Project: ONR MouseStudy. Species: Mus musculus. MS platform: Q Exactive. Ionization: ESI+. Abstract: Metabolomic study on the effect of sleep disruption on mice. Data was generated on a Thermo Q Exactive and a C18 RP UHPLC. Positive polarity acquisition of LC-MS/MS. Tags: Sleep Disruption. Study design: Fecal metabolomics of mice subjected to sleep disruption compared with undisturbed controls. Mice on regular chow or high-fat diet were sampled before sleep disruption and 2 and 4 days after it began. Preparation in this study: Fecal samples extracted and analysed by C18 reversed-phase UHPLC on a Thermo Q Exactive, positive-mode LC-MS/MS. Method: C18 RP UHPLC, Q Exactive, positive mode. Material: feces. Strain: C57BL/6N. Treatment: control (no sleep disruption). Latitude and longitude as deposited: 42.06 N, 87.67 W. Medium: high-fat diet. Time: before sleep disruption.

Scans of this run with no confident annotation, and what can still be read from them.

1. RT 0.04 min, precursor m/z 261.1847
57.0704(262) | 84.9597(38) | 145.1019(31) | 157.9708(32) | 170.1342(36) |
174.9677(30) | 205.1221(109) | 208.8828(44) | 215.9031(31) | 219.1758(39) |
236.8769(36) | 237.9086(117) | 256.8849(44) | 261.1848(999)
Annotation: Ion formula probably C17H25O2+.

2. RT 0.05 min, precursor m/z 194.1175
58.0656(176) "C3H8N+" | 107.0491(26) "C7H7O+ loss of C4H9NO" | 135.0440(503) "C8H7O2+ loss of C3H9N" | 136.0473(49) | 141.9702(23) |
153.0276(23) | 170.9731(41) | 171.0378(41) | 188.9244(31) | 194.1175(999) "C11H16NO2+ precursor"
Annotation: Ion formula probably C11H16NO2+. The call may need more than this one scan.
Candidates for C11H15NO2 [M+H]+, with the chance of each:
Butyl 4-aminobenzoate, CCCCOC(=O)c1ccc(N)cc1 0.21
pentyl pyridine-4-carboxylate, CCCCCOC(=O)c1ccncc1 0.05
other 0.74

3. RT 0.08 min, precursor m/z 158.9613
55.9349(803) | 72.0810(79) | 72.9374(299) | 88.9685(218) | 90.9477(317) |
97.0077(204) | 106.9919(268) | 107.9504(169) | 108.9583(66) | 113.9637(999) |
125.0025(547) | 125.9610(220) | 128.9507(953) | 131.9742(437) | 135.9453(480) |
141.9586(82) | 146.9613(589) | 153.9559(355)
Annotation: Reads as inorganic or metal-containing ion.

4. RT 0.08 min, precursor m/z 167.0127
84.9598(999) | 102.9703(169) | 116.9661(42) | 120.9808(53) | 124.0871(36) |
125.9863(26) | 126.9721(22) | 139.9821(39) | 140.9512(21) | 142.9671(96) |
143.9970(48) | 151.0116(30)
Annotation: Reads as calcium adduct ion (CaC5H7N2O2+).

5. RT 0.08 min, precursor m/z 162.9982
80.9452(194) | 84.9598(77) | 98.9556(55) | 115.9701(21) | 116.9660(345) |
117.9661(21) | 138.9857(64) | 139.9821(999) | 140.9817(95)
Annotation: Reads as inorganic or metal-containing ion.

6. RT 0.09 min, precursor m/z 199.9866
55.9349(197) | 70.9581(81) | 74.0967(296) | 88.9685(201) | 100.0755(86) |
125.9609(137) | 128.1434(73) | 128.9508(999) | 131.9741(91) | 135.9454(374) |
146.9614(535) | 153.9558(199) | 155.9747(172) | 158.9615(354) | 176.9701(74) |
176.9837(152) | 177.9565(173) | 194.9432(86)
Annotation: Reads as inorganic or metal-containing ion.

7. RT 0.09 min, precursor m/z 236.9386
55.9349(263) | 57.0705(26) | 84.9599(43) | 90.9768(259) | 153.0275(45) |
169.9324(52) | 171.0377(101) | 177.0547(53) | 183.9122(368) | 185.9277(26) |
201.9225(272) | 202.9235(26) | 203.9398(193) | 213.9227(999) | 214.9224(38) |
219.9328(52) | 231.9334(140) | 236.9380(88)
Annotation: Reads as inorganic or metal-containing ion.

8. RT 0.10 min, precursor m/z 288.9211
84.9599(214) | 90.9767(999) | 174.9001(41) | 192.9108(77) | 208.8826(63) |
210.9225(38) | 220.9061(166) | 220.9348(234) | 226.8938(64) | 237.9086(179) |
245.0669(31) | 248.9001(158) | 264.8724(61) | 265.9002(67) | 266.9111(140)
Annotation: Reads as inorganic or metal-containing ion.

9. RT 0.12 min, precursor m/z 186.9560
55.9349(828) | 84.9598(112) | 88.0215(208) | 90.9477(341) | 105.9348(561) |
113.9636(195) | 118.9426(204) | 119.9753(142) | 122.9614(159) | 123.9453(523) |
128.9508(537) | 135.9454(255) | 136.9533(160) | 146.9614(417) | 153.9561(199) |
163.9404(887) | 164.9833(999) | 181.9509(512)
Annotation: Reads as inorganic or metal-containing ion.

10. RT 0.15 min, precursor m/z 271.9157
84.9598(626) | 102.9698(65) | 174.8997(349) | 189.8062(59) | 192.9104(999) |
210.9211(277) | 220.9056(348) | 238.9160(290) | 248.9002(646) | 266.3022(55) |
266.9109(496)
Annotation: Reads as inorganic or metal-containing ion.

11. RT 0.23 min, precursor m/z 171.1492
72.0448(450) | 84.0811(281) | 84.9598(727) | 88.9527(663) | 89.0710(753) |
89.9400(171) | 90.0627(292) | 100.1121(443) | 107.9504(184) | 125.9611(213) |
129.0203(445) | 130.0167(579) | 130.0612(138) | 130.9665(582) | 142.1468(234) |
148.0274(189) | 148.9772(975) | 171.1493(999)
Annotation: Ion formula probably C9H19N2O+. Some main peaks are unassigned, so the spectrum may be mixed.

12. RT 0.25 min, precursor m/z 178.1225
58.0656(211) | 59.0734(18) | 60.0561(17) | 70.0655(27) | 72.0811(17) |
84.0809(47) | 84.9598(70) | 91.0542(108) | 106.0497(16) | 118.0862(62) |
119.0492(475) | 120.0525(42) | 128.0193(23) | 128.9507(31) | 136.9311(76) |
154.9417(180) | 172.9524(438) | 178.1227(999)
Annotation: The ion is C11H16NO+.

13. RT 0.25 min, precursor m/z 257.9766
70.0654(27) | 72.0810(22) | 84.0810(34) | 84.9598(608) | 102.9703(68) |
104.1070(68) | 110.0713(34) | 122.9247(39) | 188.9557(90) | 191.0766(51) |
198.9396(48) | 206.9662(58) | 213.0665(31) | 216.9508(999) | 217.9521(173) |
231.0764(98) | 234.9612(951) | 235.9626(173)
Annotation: Reads as inorganic or metal-containing ion.

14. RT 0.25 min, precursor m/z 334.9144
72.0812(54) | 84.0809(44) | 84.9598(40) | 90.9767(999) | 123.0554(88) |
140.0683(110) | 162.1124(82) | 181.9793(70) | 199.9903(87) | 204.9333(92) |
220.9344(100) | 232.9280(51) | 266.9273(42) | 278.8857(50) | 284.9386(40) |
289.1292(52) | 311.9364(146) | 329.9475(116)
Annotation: Fragments with one fitting formula: 123.0554 C6H7N2O+, 72.0812 C4H10N+.

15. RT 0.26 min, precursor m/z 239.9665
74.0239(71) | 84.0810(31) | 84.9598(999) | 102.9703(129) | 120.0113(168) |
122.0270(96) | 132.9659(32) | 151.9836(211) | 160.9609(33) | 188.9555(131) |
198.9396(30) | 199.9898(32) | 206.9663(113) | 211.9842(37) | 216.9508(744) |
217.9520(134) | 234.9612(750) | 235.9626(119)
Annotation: Reads as inorganic or metal-containing ion.

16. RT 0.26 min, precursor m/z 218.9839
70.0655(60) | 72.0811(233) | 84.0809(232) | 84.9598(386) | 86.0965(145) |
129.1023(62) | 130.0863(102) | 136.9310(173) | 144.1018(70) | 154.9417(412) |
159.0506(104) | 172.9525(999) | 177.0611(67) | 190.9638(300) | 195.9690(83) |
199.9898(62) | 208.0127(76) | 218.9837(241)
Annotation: Ion formula probably C7H4N2NaO3S+. The call may need more than this one scan.

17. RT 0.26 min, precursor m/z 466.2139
60.0561(72) | 70.0655(301) "C4H8N+" | 90.9768(131) | 112.0869(114) "C5H10N3+" | 140.0817(53) "C6H10N3O+" |
169.9857(59) | 175.1189(56) "C6H15N4O2+" | 225.0875(68) "C10H13N2O4+" | 243.0972(246) "C10H15N2O5+" | 282.9041(51) |
287.1363(55) | 304.1608(160) "C11H22N5O5+" | 346.1725(89) | 358.1715(55) | 371.1454(93) "C16H23N2O8+ loss of CH9N3O2" |
430.1942(75) "C17H28N5O8+ loss of 2 H2O" | 448.2043(56) "C17H30N5O9+ loss of H2O" | 466.2144(999) "C17H32N5O10+ precursor"
Annotation: Likely formula C17H31N5O10 ([M+H]+, ion C17H32N5O10+). Likely class: Carboxylic acids and derivatives.
Candidates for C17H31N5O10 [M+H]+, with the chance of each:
N=C(N)NCCCC(NCC(=O)C(O)C(O)C(O)CO)C(=O)NC(CCC(=O)O)C(=O)O (in silico) 0.10
NC(N)=NCCCC(NCC1(O)OCC(O)C(O)C1O)C(=O)NC(CCC(=O)O)C(=O)O (in silico) 0.07
other 0.83

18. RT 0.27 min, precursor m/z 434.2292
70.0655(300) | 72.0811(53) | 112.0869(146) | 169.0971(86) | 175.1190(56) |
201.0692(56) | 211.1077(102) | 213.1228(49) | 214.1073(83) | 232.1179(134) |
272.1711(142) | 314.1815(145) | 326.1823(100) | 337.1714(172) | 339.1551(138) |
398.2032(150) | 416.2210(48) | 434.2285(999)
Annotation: Fragments with one fitting formula: 112.0869 C5H10N3+, 72.0811 C4H10N+, 70.0655 C4H8N+.

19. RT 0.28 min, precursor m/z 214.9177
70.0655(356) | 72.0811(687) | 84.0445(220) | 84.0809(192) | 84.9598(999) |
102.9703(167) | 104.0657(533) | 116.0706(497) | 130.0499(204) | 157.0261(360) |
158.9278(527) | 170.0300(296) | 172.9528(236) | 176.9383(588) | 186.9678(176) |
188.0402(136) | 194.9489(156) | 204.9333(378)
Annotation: Reads as inorganic or metal-containing ion. This scan alone may not settle the call.

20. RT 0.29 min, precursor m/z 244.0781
70.0290(62) "C3H4NO+" | 70.0654(258) "C4H8N+" | 72.0811(99) "C4H10N+" | 84.0445(103) "C4H6NO+" | 84.0809(178) "C5H10N+" |
84.9598(62) | 86.0965(78) "C5H12N+" | 100.0757(123) "C5H10NO+" | 112.0505(566) | 113.0346(64) |
116.0706(143) "C5H10NO2+" | 129.1022(82) | 129.1386(64) | 204.0178(94) | 220.9801(92) |
226.0689(131) "C8H13NNaO5+ loss of H2O" | 227.1026(117) | 244.0789(999) "C8H15NNaO6+ precursor"
Annotation: Likely formula C8H15NO6 ([M+Na]+, ion C8H15NNaO6+). Likely class: Organooxygen compounds.
Candidates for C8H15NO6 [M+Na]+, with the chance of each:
N-acetylglucosamine, CC(=O)NC1C(O)OC(CO)C(O)C1O 0.25
CN(C=O)C1C(O)OC(CO)C(O)C1O 0.14
N-Acetyl-D-Mannosamine, CC(=O)NC(C=O)C(O)C(O)C(O)CO 0.09
other 0.52

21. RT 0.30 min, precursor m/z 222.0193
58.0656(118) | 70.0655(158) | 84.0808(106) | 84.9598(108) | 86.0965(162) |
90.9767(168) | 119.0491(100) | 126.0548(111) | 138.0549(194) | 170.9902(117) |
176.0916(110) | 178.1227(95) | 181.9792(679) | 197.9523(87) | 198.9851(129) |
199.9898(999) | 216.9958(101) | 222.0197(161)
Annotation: Fragments with one fitting formula: 70.0655 C4H8N+, 58.0656 C3H8N+.

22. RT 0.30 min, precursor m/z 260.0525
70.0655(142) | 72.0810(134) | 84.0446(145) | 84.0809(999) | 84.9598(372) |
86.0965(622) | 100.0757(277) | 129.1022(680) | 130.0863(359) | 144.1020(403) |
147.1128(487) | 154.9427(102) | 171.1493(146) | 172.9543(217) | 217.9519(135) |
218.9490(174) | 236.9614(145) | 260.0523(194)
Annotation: Ion formula probably C6H15NO8P+. The call may need more than this one scan.

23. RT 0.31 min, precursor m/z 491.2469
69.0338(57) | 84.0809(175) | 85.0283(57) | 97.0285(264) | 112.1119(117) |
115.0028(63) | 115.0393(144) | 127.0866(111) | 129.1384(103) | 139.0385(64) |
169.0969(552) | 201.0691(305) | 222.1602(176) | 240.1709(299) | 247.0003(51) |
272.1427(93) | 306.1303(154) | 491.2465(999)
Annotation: Fragments with one fitting formula: 129.1384 C7H17N2+, 127.0866 C6H11N2O+, 115.0393 C5H7O3+, 115.0028 C4H3O4+, 112.1119 C7H14N+, 97.0285 C5H5O2+, 85.0283 C4H5O2+, 84.0809 C5H10N+, 69.0338 C4H5O+.

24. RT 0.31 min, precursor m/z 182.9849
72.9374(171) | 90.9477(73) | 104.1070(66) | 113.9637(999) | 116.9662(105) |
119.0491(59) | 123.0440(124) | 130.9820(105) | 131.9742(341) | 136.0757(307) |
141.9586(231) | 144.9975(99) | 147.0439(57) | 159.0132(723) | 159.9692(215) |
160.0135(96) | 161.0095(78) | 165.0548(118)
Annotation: Reads as iron adduct ion (FeC5H7N2O2+).

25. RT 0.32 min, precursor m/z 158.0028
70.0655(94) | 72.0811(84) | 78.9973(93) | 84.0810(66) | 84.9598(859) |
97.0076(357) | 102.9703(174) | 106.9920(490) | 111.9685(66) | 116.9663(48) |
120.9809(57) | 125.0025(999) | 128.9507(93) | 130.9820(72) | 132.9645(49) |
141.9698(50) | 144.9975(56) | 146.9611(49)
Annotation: Reads as calcium adduct ion (CaC6H4N3+).
